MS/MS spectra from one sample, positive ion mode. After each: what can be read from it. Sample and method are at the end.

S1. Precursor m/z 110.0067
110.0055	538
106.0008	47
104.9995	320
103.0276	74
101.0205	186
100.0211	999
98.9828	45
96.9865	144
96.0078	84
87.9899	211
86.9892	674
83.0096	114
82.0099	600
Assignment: Ion formula probably C5H4NS+. This ion alone may not settle the call. Much of the strong signal is not assigned to this ion. RT 0.2 min.

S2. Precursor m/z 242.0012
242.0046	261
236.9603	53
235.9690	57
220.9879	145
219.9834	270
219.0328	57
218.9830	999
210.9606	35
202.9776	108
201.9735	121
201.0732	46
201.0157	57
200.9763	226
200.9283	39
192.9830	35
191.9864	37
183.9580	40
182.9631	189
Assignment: Likely inorganic or metal-containing ion. RT 0.2 min.

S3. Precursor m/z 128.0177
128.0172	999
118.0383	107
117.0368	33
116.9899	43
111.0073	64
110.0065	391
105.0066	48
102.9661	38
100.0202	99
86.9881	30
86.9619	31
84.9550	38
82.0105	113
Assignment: Tentatively Pyrithione, On1ccccc1=S (C5H5NOS, [M+H]+). Class: Pyridines and derivatives. A better scan would help confirm this. RT 0.2 min.
Candidates for C5H5NOS [M+H]+, with the chance of each: Pyrithione, On1ccccc1=S, p=61% | something else, p=39%
Peak formulas, by exact mass: 86.9881 = C3H3OS+ (C2H3N lost) | 100.0202 = C4H6NS+ (CO lost) | 110.0065 = C5H4NS+ (H2O lost) | 128.0172 = C5H6NOS+ precursor

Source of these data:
Organism: Homo sapiens
Acquired on: maXis
Material: feces
Clinical group: healthy
Data set: DrugMetabolism
Repository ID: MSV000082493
